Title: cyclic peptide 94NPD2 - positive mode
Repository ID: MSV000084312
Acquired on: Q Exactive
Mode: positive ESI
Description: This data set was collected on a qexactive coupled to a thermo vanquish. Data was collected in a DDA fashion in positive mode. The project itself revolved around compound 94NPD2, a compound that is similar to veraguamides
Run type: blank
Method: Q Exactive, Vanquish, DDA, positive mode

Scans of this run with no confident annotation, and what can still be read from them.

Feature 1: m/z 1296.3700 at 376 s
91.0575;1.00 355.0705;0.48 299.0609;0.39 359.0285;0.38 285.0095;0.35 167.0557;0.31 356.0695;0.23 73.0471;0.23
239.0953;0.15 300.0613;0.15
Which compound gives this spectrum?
Reads as siloxane background ion. (p = 0.95)

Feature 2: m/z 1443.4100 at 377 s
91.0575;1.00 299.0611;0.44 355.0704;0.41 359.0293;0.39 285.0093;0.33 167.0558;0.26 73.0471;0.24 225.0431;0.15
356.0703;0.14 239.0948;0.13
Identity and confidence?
Reads as siloxane background ion. (p = 0.95)

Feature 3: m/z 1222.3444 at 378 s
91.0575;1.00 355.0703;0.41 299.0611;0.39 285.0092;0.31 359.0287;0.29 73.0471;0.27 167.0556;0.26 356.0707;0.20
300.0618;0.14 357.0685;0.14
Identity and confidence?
Reads as siloxane background ion. (p = 0.95)

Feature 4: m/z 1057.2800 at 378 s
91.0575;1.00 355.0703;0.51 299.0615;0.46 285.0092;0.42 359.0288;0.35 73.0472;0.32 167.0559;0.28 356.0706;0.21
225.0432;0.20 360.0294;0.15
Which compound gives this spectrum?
Reads as siloxane background ion. (p = 0.95)

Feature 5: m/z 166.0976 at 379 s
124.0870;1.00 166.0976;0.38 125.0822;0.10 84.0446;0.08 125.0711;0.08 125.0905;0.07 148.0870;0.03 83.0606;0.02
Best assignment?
Ion C8H12N3O+, likely [M+H]+ of C8H11N3O; structure open. (p = 0.89).
Peak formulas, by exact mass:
  84.0446 C4H6NO+
  124.0870 C6H10N3+
  125.0711 C6H9N2O+
  166.0976 precursor
Ranked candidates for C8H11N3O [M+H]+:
  N-(2,5-dimethylpyrimidin-4-yl)acetamide, CC(=O)Nc1nc(C)ncc1C (in silico) 9%
  CC(=O)Nc1cnc(C)nc1C (in silico) 4%
  CC(=O)Nc1nc(C)cnc1C (in silico) 4%
  none of these 83%

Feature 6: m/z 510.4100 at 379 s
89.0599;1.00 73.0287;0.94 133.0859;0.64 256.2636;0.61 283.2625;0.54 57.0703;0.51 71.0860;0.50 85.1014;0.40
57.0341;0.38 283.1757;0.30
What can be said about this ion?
By mass alone: 89.0599 C4H9O2+, 85.1014 C6H13+, 73.0287 C3H5O2+, 71.0860 C5H11+, 57.0703 C4H9+, 57.0341 C3H5O+.

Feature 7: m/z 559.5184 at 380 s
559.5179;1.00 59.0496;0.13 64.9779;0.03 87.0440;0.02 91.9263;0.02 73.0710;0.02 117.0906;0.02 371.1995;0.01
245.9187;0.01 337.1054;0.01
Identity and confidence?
[M+Na]+ of C34H68N2O2; a weak lead is N-[2-(hexadecanoylamino)ethyl]hexadecanamide, CCCCCCCCCCCCCCCC(=O)NCCNC(=O)CCCCCCCCCCCCCCC or something close to it. Likely class: Fatty Acyls. Another ion of the same compound would help confirm this. (p = 0.66).
Peak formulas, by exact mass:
  59.0496 C3H7O+
  87.0440 C4H7O2+
  117.0906 C6H13O2+
  559.5179 precursor

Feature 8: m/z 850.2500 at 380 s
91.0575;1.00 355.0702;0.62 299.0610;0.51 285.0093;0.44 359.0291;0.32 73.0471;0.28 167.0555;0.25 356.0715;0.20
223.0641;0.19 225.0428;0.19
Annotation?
Reads as siloxane background ion. (p = 0.95)

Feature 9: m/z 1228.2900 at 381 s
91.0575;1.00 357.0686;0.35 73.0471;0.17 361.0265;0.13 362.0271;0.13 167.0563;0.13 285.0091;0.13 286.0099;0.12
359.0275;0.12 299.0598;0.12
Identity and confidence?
Not annotated.

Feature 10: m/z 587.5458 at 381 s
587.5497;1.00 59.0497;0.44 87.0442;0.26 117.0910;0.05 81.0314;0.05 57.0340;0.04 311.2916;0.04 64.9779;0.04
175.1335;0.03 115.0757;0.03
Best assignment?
[M+Na]+ of C36H72N2O2; probably N-[2-(hexadecanoylamino)ethyl]octadecanamide, CCCCCCCCCCCCCCCCCC(=O)NCCNC(=O)CCCCCCCCCCCCCCC or a near isomer. Likely class: Fatty Acyls. Another ion of the same compound would help confirm this. (p = 0.71).
Peak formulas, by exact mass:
  57.0340 C3H5O+
  59.0497 C3H7O+
  81.0314 C3H6NaO+
  87.0442 C4H7O2+
  115.0757 C6H11O2+
  117.0910 C6H13O2+
  311.2916 C20H39O2+
  587.5497 precursor

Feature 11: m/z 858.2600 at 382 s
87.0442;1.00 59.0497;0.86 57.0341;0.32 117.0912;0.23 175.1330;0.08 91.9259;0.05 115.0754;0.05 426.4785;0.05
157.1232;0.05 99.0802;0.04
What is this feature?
By mass alone: 87.0442 C4H7O2+, 59.0497 C3H7O+, 57.0341 C3H5O+.

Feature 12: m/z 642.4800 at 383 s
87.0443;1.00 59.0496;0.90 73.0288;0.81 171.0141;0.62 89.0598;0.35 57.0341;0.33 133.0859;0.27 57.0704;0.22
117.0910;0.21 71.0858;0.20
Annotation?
By mass alone: 89.0598 C4H9O2+, 87.0443 C4H7O2+, 73.0288 C3H5O2+, 71.0858 C5H11+, 59.0496 C3H7O+, 57.0704 C4H9+, 57.0341 C3H5O+.

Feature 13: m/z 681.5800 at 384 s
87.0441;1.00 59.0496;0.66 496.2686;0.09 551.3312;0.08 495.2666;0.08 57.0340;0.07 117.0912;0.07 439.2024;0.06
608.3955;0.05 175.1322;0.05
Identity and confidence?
Ranked ion formulas (unconfirmed): C45H77O4+ 0.19. By mass alone: 87.0441 C4H7O2+, 59.0496 C3H7O+, 57.0340 C3H5O+.

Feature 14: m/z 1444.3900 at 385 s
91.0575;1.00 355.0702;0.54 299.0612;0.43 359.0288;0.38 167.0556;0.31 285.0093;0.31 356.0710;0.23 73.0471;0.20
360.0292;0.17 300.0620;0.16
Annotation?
Reads as siloxane background ion. (p = 0.95)

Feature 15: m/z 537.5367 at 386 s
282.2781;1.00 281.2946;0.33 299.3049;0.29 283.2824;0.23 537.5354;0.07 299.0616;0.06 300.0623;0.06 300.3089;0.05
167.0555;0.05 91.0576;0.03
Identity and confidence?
[M+H]+ of C34H68N2O2; probably N-[2-(hexadecanoylamino)ethyl]hexadecanamide, CCCCCCCCCCCCCCCC(=O)NCCNC(=O)CCCCCCCCCCCCCCC or a near isomer. Likely class: Fatty Acyls. (p = 0.72).
Peak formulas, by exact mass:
  281.2946 C18H37N2+
  282.2781 C18H36NO+
  299.3049 C18H39N2O+
  537.5354 precursor
Ranked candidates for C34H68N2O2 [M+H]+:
  N-[2-(hexadecanoylamino)ethyl]hexadecanamide, CCCCCCCCCCCCCCCC(=O)NCCNC(=O)CCCCCCCCCCCCCCC 72%
  2-hexyl-N-[2-(2-hexyldecanoylamino)ethyl]decanamide, CCCCCCCCC(CCCCCC)C(=O)NCCNC(=O)C(CCCCCC)CCCCCCCC 4%
  none of these 24%

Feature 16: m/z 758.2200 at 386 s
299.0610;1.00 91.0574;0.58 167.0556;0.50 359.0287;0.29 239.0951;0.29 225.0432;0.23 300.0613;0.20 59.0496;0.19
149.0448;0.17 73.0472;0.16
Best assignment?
Reads as siloxane background ion. (p = 0.95)

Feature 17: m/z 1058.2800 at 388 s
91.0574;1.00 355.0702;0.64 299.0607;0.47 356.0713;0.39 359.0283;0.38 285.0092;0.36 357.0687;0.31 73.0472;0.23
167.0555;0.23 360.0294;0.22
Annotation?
Reads as siloxane background ion. (p = 0.95)

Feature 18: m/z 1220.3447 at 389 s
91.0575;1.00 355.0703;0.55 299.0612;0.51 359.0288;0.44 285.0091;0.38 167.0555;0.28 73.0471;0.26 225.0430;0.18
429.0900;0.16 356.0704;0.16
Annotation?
Reads as siloxane background ion. (p = 0.95)

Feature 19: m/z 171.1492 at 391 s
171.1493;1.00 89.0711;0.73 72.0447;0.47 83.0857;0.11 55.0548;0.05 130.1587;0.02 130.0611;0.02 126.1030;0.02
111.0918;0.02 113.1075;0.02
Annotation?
Ion C9H19N2O+, likely [M+H]+ of C9H18N2O; structure open. (p = 0.90).
Peak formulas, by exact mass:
  55.0548 C4H7+
  72.0447 C3H6NO+
  83.0857 C6H11+
  89.0711 C3H9N2O+
  171.1493 precursor
Ranked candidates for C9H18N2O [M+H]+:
  3-Cyclohexyl-1,1-dimethylurea, CN(C)C(=O)NC1CCCCC1 28%
  none of these 72%

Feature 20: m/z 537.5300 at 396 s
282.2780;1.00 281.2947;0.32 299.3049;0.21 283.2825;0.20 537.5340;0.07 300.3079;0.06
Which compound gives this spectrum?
[M+H]+ of C34H68N2O2; a weak lead is N-[2-(hexadecanoylamino)ethyl]hexadecanamide, CCCCCCCCCCCCCCCC(=O)NCCNC(=O)CCCCCCCCCCCCCCC or something close to it. Likely class: Fatty Acyls. (p = 0.68).
Peak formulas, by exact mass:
  281.2947 C18H37N2+
  282.2780 C18H36NO+
  299.3049 C18H39N2O+
  537.5340 precursor
Ranked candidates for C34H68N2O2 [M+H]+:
  N-[2-(hexadecanoylamino)ethyl]hexadecanamide, CCCCCCCCCCCCCCCC(=O)NCCNC(=O)CCCCCCCCCCCCCCC 68%
  none of these 32%

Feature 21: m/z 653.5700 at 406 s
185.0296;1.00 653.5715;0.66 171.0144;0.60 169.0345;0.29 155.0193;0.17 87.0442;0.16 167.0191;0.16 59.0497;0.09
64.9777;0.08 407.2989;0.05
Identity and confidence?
By mass alone: 87.0442 C4H7O2+, 59.0497 C3H7O+.

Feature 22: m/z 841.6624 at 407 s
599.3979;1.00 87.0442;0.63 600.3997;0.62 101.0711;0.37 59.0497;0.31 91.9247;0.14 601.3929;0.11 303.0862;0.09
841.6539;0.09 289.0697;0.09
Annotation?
By mass alone: 101.0711 C4H9N2O+, 87.0442 C4H7O2+, 59.0497 C3H7O+.

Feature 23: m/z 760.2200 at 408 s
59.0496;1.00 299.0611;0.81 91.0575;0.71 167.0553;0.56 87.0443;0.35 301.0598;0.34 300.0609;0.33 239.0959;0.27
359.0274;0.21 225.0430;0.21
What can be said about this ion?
By mass alone: 87.0443 C4H7O2+, 59.0496 C3H7O+.

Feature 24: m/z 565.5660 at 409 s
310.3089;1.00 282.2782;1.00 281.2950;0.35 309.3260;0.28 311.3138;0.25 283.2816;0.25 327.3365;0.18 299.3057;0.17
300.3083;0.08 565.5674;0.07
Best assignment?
[M+H]+ of C36H72N2O2; probably N-[2-(hexadecanoylamino)ethyl]octadecanamide, CCCCCCCCCCCCCCCCCC(=O)NCCNC(=O)CCCCCCCCCCCCCCC or a near isomer. Likely class: Fatty Acyls. (p = 0.73).
Peak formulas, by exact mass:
  281.2950 C18H37N2+
  282.2782 C18H36NO+
  299.3057 C18H39N2O+
  309.3260 C20H41N2+
  310.3089 C20H40NO+
  327.3365 C20H43N2O+
  565.5674 precursor
Ranked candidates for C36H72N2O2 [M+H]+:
  N-[2-(hexadecanoylamino)ethyl]octadecanamide, CCCCCCCCCCCCCCCCCC(=O)NCCNC(=O)CCCCCCCCCCCCCCC 73%
  none of these 27%

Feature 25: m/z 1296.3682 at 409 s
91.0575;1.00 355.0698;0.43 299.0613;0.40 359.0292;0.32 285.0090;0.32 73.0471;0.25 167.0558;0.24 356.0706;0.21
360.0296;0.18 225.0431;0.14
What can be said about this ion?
Reads as siloxane background ion. (p = 0.95)

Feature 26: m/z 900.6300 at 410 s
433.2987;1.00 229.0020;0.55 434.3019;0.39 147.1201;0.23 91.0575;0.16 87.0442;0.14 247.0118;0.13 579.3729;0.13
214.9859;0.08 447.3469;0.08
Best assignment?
By mass alone: 87.0442 C4H7O2+.

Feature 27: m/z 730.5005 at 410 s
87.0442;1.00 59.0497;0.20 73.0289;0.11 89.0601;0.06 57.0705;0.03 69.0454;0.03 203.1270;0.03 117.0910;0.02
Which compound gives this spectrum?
Ranked ion formulas (unconfirmed): C39H73NO9P+ 0.28. By mass alone: 89.0601 C4H9O2+, 87.0442 C4H7O2+, 73.0289 C3H5O2+, 59.0497 C3H7O+.

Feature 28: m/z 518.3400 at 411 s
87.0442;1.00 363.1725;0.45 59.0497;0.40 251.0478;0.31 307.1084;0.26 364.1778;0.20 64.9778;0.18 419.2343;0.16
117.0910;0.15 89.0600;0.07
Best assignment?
Ranked ion formulas (unconfirmed): C30H49NO4P+ 0.09. By mass alone: 89.0600 C4H9O2+, 87.0442 C4H7O2+, 59.0497 C3H7O+.

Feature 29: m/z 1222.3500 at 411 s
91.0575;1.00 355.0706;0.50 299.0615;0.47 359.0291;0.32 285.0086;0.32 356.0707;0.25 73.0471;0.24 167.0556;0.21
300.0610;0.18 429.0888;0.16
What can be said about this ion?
Reads as siloxane background ion. (p = 0.95)

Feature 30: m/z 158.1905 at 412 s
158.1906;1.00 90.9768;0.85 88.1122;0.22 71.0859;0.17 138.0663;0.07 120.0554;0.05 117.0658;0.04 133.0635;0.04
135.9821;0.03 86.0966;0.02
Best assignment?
Ion C10H24N+, likely [M+H]+ of C10H23N; structure open.

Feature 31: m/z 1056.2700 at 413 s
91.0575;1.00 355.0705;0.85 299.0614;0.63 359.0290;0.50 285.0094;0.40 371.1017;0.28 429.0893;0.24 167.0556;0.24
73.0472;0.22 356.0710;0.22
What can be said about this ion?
Reads as siloxane background ion. (p = 0.95)

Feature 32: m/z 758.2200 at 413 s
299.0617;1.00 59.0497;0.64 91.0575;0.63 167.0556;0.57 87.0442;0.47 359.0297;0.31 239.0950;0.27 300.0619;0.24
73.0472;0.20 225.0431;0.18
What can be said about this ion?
Reads as siloxane background ion. (p = 0.95)

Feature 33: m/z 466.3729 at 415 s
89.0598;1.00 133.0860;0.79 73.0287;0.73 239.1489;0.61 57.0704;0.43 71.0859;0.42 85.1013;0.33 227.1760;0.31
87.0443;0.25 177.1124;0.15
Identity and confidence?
Ion C24H52NO7+, likely [M+NH4]+ of C24H48O7; structure open. Likely class: Carboxylic acids and derivatives. (p = 0.88).
Peak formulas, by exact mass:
  57.0704 C4H9+
  71.0859 C5H11+
  73.0287 C3H5O2+
  85.1013 C6H13+
  87.0443 C4H7O2+
  239.1489 C10H23O6+
Ranked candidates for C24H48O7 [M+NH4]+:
  CCCCCCCCCCCCCC(=O)OCCOCCOCCOCCOCCO 7%
  CCCCCCCCCCCCCOCCOCCOCCOCCOCCOC=O (in silico) 7%
  CCCCCCCCCCCCOCCOCCOCCOCCOCCOC(C)=O 4%
  none of these 82%

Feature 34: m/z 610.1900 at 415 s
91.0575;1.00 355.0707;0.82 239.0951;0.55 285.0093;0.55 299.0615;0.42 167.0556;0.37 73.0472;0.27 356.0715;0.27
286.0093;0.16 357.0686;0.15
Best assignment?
Reads as siloxane background ion. (p = 0.95)
